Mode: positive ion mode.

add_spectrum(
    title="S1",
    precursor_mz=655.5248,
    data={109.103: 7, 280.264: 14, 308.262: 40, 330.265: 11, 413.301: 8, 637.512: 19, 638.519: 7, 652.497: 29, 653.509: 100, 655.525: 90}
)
Neutral losses: H2O to 637.512. Likely formula C37H70N2O7 ([M+H]+, ion C37H71N2O7+). Retention 786 s.

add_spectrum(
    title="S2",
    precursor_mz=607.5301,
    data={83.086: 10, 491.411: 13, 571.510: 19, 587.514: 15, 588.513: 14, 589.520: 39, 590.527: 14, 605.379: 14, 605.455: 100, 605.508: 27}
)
Neutral losses: H2O to 589.520, 2 H2O to 571.510. Peaks explained: 589.520 C38H69O4+, 571.510 C38H67O3+. Best ion formula, uncertain: C38H71O5+. Retention 782 s.

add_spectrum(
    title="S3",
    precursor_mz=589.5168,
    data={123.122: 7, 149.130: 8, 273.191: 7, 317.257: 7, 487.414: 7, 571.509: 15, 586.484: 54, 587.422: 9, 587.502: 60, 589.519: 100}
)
Neutral losses: H2O to 571.509. Best ion formula, uncertain: C38H69O4+. A better scan would help confirm this. Retention 779 s.

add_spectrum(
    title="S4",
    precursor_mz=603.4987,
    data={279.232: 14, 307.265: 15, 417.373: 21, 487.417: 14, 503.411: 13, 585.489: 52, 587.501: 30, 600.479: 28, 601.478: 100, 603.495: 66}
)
Neutral losses: H2O to 585.489. Best ion formula, uncertain: C38H67O5+. A better scan would help confirm this. Retention 772 s.

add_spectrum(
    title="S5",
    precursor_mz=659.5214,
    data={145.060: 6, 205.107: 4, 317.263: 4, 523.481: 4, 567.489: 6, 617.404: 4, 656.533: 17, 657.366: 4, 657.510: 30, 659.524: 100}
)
The ion is C39H72NaO6+. Another ion of the same compound would help confirm this. Retention 784 s.

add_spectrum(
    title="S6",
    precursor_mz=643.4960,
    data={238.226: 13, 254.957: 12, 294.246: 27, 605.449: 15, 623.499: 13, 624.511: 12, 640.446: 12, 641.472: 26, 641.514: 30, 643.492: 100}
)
Formula: undetermined. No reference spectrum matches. Retention 773 s.

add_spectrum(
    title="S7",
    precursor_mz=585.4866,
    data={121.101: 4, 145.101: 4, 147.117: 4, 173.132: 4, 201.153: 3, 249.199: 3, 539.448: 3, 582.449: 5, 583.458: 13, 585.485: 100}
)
Neutral losses: C2H6O to 539.448. Best ion formula, uncertain: C38H65O4+. A better scan would help confirm this. Retention 788 s.

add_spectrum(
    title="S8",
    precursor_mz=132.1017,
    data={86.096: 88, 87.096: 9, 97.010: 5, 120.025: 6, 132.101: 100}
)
Neutral losses: CH2O2 to 86.096. [M+H]+ of C6H13NO2; a weak lead is Leucine, CC(C)CC(N)C(=O)O or something close to it. Class: Carboxylic acids and derivatives. Retention 787 s.
Candidates for C6H13NO2 [M+H]+, with the chance of each: Leucine, CC(C)CC(N)C(=O)O: 52%; Isoleucine, CCC(C)C(N)C(=O)O: 7%; something else: 41%

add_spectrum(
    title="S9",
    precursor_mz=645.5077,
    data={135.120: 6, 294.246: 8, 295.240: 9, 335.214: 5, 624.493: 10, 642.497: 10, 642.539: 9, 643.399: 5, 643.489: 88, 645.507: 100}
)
Best ion formula, uncertain: C40H69O6+. A better scan would help confirm this. Retention 772 s.

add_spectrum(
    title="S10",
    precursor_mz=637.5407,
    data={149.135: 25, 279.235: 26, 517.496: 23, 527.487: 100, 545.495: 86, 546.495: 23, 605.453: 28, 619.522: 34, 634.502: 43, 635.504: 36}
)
Probably MG 36:3;O2, C39H72O6, as [M+H]+. Retention 781 s.

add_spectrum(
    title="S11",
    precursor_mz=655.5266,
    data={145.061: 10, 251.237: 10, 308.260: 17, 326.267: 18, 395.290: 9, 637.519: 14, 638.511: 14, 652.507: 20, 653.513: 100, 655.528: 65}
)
Neutral losses: H2O to 637.519. Fragments: 637.519 C37H69N2O6+, 326.267 C19H36NO3+, 308.260 C19H34NO2+. Best ion formula, uncertain: C37H71N2O7+. Retention 788 s.

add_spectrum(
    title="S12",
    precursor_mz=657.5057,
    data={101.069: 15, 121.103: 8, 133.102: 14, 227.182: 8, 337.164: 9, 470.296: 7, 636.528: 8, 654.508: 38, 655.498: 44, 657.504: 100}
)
Best ion formula, uncertain: C39H70NaO6+. Another ion of the same compound would help confirm this. Retention 771 s.

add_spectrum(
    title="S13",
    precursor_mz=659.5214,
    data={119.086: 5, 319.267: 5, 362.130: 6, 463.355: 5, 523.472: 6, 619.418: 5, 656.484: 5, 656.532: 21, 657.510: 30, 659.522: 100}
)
The ion is C39H72NaO6+. Another ion of the same compound would help confirm this. Retention 782 s.

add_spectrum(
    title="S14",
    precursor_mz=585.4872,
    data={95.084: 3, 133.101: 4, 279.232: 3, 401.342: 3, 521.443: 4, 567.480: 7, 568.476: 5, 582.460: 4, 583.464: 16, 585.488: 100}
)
Neutral losses: H2O to 567.480. Best ion formula, uncertain: C38H65O4+. A better scan would help confirm this. Retention 789 s.

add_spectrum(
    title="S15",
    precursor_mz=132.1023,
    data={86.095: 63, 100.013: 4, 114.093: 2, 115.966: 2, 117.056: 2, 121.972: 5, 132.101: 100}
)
The ion is C6H14NO2+. A better scan would help confirm this. Retention 784 s.

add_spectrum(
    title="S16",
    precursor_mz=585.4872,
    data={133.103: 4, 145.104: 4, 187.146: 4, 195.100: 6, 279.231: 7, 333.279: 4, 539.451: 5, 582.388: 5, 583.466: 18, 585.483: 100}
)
Formula: undetermined. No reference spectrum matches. Retention 786 s.

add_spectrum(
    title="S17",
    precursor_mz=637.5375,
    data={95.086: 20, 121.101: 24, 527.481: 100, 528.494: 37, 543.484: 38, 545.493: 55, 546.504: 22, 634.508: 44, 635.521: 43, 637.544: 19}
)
Best ion formula, uncertain: C39H73O6+. A better scan would help confirm this. Retention 777 s.
Candidates for C39H72O6 [M+H]+, with the chance of each: CCCCCCC(O)CC=CCCCCCCCC(=O)OCC(C)OC(=O)CCCCCCCC=CCC(O)CCCCCC: 7%; CCCCCCC(O)CC=CCCCCCCCC(=O)OCCCOC(=O)CCCCCCCC=CCC(O)CCCCCC: 6%; something else: 87%

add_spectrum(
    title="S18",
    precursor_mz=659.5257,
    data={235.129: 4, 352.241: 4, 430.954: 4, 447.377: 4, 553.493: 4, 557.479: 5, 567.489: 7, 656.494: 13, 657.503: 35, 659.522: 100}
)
Best ion formula, uncertain: C39H72NaO6+. Another ion of the same compound would help confirm this. Retention 775 s.

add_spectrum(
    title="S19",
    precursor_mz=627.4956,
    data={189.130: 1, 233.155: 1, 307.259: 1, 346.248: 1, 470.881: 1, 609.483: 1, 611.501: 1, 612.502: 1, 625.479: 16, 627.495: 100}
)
Best ion formula, uncertain: C40H67O5+. A better scan would help confirm this. Retention 786 s.

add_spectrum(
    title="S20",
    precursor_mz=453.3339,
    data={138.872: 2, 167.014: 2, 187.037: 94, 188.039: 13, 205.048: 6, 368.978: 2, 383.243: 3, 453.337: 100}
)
Best ion formula, uncertain: C28H46NaO3+. Retention 773 s.
Candidates for C28H46O3 [M+Na]+, with the chance of each: Cc1c(O)cc2c(c1C=O)OC(C)(CCCC(C)CCCC(C)CCCC(C)C)CC2: 11%; Cc1cc(O)c(C=O)c2c1OC(C)(CCCC(C)CCCC(C)CCCC(C)C)CC2: 10%; CC(=O)c1c(O)ccc2c1OC(C)(CCCC(C)CCCC(C)CCCC(C)C)CC2: 6%; CC(=O)c1cc2c(cc1O)OC(C)(CCCC(C)CCCC(C)CCCC(C)C)CC2: 4%; something else: 69%

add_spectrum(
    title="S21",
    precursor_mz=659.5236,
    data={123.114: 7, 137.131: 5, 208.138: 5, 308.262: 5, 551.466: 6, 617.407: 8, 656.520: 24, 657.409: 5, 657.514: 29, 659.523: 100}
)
Best ion formula, uncertain: C39H72NaO6+. Another ion of the same compound would help confirm this. Retention 783 s.

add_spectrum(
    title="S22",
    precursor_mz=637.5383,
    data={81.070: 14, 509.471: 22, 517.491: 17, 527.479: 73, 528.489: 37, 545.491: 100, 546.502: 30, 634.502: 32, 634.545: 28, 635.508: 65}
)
The ion is C39H73O6+. A better scan would help confirm this. Retention 786 s.

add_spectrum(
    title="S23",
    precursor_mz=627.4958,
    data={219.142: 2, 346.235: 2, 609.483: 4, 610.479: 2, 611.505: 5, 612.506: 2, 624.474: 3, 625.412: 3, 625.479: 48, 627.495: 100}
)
Best ion formula, uncertain: C40H67O5+. A better scan would help confirm this. Retention 782 s.

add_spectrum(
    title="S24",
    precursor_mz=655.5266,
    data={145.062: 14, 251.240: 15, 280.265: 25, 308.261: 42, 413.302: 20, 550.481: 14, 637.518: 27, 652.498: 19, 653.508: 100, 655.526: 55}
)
Neutral losses: H2O to 637.518. The ion is C37H71N2O7+. Class: Carboxylic acids and derivatives. Retention 787 s.

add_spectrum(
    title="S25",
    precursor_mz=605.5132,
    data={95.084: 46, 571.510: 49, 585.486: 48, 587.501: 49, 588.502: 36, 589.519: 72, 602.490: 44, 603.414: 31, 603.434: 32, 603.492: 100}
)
Neutral losses: H2O to 587.501. Best ion formula, uncertain: C38H69O5+. A better scan would help confirm this. Retention 781 s.

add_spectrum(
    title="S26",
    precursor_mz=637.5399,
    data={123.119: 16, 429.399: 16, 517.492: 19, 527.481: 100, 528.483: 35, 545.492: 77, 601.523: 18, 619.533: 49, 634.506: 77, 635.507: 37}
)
Neutral losses: H2O to 619.533, 2 H2O to 601.523. The ion is C39H73O6+. Some main peaks are unassigned, so the spectrum may be mixed. Retention 784 s.

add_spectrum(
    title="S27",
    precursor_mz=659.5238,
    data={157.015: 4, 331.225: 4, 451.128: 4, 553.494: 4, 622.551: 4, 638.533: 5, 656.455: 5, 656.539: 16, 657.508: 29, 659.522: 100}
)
Best ion formula, uncertain: C39H72NaO6+. Another ion of the same compound would help confirm this. Retention 781 s.

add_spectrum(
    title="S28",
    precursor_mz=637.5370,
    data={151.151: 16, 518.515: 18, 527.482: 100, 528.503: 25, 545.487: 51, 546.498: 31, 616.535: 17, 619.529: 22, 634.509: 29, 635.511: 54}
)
Neutral losses: H2O to 619.529. The ion is C39H73O6+. A better scan would help confirm this. Retention 785 s.

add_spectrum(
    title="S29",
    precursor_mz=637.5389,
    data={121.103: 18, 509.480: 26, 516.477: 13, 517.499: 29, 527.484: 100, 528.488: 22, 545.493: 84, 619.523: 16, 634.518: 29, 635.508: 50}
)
Best ion formula, uncertain: C39H73O6+. Retention 783 s.
Candidates for C39H72O6 [M+H]+, with the chance of each: CCCCCCC(O)CC=CCCCCCCCC(=O)OCCCOC(=O)CCCCCCCC=CCC(O)CCCCCC: 4%; something else: 96%

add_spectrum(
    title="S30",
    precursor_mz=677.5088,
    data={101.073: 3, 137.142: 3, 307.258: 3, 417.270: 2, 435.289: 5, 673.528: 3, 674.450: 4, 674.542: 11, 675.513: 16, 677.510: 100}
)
The ion is C37H70N2NaO7+. A better scan would help confirm this. Retention 788 s.

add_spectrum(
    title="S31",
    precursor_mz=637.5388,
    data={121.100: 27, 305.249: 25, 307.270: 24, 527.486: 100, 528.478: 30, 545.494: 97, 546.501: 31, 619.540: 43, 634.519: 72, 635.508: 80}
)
Best ion formula, uncertain: C39H73O6+. Retention 780 s.

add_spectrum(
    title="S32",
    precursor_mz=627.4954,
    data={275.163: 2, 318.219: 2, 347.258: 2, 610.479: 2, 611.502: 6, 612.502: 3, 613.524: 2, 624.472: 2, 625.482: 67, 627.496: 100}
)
Best ion formula, uncertain: C38H68NaO5+. Retention 780 s.

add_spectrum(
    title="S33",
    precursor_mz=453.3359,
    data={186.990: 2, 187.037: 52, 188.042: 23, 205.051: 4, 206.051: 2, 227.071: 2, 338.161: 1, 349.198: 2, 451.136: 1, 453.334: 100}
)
Best ion formula, uncertain: C30H45O3+. A better scan would help confirm this. Retention 774 s.

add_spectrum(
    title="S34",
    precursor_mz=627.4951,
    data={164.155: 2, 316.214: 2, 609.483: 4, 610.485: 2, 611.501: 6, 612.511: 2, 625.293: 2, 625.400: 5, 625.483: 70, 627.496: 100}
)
Best ion formula, uncertain: C40H67O5+. A better scan would help confirm this. Retention 781 s.

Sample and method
Species: Mus musculus
MS platform: maXis
Study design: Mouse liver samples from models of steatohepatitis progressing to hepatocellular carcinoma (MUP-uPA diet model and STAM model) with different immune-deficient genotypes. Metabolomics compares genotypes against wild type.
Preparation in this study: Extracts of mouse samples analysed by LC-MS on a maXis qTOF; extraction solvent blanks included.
Model: MUP-uPA
Genotype: Cd8a knockout
Project: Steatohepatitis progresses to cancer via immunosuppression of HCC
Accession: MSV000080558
